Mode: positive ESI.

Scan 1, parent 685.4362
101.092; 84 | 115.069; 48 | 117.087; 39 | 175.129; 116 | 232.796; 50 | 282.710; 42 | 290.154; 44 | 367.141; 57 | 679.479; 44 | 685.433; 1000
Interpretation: Composition C42H63NaO4P+; not identified further. This ion alone may not settle the call. Retention 379 s.

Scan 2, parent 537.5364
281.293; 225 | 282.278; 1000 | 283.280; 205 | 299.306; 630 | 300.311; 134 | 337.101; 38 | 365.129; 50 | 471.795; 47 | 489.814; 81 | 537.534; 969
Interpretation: Tentatively N-[2-(hexadecanoylamino)ethyl]hexadecanamide, CCCCCCCCCCCCCCCC(=O)NCCNC(=O)CCCCCCCCCCCCCCC or a related isomer (C34H68N2O2, [M+H]+). A better scan would help confirm this. Confidence 0.63. Retention 357 s.
Possible structures for C34H68N2O2 [M+H]+ (probability): 0.63 N-[2-(hexadecanoylamino)ethyl]hexadecanamide, CCCCCCCCCCCCCCCC(=O)NCCNC(=O)CCCCCCCCCCCCCCC | 0.37 something else
Peaks: m/z 537.534 C34H69N2O2+ precursor | m/z 299.306 C18H39N2O+ | m/z 282.278 C18H36NO+ | m/z 281.293 C18H37N2+

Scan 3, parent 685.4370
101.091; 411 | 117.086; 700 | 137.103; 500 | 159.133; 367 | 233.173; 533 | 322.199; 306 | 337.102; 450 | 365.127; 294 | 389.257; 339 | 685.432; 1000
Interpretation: Composition C42H63NaO4P+; not identified further. This ion alone may not settle the call. Retention 377 s.

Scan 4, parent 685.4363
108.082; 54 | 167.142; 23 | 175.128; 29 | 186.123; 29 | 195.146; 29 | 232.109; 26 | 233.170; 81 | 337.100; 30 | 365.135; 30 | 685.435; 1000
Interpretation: Composition C42H63NaO4P+; not identified further. This ion alone may not settle the call. Retention 380 s.

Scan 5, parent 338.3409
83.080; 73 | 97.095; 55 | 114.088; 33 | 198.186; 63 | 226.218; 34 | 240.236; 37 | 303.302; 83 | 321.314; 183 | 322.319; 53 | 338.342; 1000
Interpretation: Tentatively the lipid FA 22:1 amide (C22H43NO, [M+H]+). Retention 355 s.

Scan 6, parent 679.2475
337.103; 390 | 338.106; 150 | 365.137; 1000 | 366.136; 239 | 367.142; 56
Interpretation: Formula candidates: C33H40N2NaO12+ (86% of fragment height). Retention 305 s.

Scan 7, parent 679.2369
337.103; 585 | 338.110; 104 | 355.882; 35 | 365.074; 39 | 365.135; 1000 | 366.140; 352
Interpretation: Formula candidates: C34H40NaO13+ (77% of fragment height). Retention 284 s.

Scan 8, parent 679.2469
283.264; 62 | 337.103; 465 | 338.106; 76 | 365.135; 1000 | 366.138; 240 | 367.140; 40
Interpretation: Formula candidates: C29H43O18+ (89% of fragment height). Retention 428 s.

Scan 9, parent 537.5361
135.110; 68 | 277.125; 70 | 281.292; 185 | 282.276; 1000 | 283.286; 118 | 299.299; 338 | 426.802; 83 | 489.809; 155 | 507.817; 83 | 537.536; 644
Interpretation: Ion formula probably C34H69N2O2+. Confidence 0.53. Retention 356 s.
Possible structures for C34H68N2O2 [M+H]+ (probability): 0.32 N-[2-(hexadecanoylamino)ethyl]hexadecanamide, CCCCCCCCCCCCCCCC(=O)NCCNC(=O)CCCCCCCCCCCCCCC | 0.68 something else
Peaks: m/z 537.536 C34H69N2O2+ precursor | m/z 282.276 C18H36NO+ | m/z 281.292 C18H37N2+

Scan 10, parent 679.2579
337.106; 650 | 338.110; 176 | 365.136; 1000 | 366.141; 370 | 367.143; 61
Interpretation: Formula candidates: C33H43O15+ (79% of fragment height); C26H48O18P+ (84% of fragment height). Retention 293 s.

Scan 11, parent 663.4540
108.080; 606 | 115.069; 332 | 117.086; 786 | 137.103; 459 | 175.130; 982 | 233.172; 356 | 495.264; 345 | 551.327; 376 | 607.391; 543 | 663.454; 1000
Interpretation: Composition C42H64O4P+; not identified further. A better scan would help confirm this. Much of the strong signal is not assigned to this ion. Retention 378 s.

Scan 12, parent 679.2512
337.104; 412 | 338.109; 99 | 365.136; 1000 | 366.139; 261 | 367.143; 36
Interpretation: Formula candidates: C33H44O13P+ (94% of fragment height). Retention 299 s.

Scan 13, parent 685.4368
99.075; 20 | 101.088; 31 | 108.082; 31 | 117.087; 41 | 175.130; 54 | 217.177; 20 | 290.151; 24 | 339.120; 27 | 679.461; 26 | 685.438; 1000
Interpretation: Composition C42H63NaO4P+; not identified further. This ion alone may not settle the call. Retention 381 s.

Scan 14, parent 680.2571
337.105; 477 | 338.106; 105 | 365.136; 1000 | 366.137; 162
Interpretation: Formula candidates: C32H42NO15+ (88% of fragment height). Retention 323 s.

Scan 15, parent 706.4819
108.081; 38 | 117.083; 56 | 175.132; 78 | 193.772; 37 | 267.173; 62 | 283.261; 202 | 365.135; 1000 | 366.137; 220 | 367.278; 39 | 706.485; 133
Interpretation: Formula candidates: C40H69NO7P+ (87% of fragment height). Retention 401 s.

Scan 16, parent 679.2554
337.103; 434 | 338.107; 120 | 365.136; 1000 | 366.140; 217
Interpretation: Formula candidates: C33H43O15+ (100% of fragment height). Retention 328 s.

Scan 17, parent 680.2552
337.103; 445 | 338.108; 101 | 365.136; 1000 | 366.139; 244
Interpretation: Formula candidates: C32H42NO15+ (81% of fragment height). Retention 306 s.

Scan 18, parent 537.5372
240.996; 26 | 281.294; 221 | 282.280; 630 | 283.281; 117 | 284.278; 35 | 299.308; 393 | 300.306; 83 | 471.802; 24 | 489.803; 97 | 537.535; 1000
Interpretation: Tentatively N-[2-(hexadecanoylamino)ethyl]hexadecanamide, CCCCCCCCCCCCCCCC(=O)NCCNC(=O)CCCCCCCCCCCCCCC or a related isomer (C34H68N2O2, [M+H]+). Likely class: Fatty Acyls. Confidence 0.64. Retention 358 s.
Possible structures for C34H68N2O2 [M+H]+ (probability): 0.64 N-[2-(hexadecanoylamino)ethyl]hexadecanamide, CCCCCCCCCCCCCCCC(=O)NCCNC(=O)CCCCCCCCCCCCCCC | 0.36 something else
Peaks: m/z 537.535 C34H69N2O2+ precursor | m/z 299.308 C18H39N2O+ | m/z 282.280 C18H36NO+ | m/z 281.294 C18H37N2+

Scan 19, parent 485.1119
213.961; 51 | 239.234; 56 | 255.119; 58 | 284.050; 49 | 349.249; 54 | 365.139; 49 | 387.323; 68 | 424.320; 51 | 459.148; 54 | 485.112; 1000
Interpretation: Ion formula probably C23H21F3N2NaO3S+. This ion alone may not settle the call. Retention 305 s.

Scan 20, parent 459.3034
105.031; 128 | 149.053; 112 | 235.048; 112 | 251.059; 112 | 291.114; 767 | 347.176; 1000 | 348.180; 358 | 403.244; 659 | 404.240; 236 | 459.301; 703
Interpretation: Ion formula probably C28H44O3P+. A better scan would help confirm this. Confidence 0.76. Retention 358 s.
Possible structures for C28H43O3P [M+H]+ (probability): 0.32 bis(2,4-ditert-butylphenyl) hydrogen phosphite, CC(C)(C)c1ccc(OP(O)Oc2ccc(C(C)(C)C)cc2C(C)(C)C)c(C(C)(C)C)c1 | 0.68 something else
Peaks: m/z 459.301 C28H44O3P+ precursor | m/z 347.176 C20H28O3P+ | m/z 291.114 C16H20O3P+

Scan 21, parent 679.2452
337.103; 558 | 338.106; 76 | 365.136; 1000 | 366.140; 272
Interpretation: Formula candidates: C29H43O18+ (91% of fragment height). Retention 332 s.

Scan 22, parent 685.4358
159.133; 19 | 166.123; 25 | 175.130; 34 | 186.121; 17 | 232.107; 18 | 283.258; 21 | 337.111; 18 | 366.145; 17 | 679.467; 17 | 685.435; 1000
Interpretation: Composition C42H63NaO4P+; not identified further. This ion alone may not settle the call. Retention 381 s.

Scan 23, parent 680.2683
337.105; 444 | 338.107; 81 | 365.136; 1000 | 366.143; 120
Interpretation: Formula candidates: C36H42NO12+ (78% of fragment height). Retention 271 s.

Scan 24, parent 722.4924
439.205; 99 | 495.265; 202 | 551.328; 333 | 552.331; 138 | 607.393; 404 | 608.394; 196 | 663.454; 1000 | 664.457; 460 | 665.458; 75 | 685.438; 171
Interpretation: Formula candidates: C37H73NO10P+ (86% of fragment height). Retention 382 s.

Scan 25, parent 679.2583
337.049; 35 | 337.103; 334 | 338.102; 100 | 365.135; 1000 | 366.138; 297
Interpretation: Unassigned. Retention 278 s.

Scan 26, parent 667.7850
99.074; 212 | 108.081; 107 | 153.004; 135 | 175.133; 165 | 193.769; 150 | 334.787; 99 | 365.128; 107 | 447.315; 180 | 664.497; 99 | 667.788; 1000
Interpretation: No annotation. Retention 347 s.

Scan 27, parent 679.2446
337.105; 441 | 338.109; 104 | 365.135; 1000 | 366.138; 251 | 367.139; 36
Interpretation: Formula candidates: C29H43O18+ (96% of fragment height). Retention 339 s.

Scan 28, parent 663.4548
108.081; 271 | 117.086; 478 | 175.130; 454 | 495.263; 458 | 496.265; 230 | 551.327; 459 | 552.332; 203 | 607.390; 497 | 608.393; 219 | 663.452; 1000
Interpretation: [M+H]+ of C42H63O4P; best candidate, uncertain: Tris(2,4-di-tert-butylphenyl)phosphate, CC(C)(C)c1ccc(OP(=O)(Oc2ccc(C(C)(C)C)cc2C(C)(C)C)Oc2ccc(C(C)(C)C)cc2C(C)(C)C)c(C(C)(C)C)c1. Retention 379 s.

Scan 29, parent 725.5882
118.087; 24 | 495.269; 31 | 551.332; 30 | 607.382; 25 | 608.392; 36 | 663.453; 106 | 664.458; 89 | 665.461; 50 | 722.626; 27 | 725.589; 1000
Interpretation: Unassigned. Retention 403 s.

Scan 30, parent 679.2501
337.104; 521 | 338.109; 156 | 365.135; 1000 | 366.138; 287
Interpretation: Formula candidates: C40H39O10+ (76% of fragment height). Retention 273 s.

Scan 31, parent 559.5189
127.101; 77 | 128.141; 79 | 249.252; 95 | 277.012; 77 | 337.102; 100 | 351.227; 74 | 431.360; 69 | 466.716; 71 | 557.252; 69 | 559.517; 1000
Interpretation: Ion formula probably C34H68N2NaO2+. This ion alone may not settle the call. Retention 359 s.

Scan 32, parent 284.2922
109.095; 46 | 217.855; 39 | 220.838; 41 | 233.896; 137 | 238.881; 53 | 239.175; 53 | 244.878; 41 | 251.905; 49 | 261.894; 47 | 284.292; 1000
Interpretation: Ion formula probably C18H38NO+. A better scan would help confirm this. Retention 330 s.

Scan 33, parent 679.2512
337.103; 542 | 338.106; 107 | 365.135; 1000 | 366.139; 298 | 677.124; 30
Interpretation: Formula candidates: C40H39O10+ (89% of fragment height). Retention 361 s.

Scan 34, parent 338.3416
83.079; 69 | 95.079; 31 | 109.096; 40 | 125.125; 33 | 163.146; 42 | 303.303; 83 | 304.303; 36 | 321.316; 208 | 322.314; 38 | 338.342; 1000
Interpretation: Composition C22H44NO+; not identified further. Retention 355 s.

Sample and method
Acquired on: maXis
Study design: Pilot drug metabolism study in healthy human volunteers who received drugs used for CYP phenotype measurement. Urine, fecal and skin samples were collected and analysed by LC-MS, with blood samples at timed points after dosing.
This injection: run type: blank
Dataset: DrugMetabolism
MassIVE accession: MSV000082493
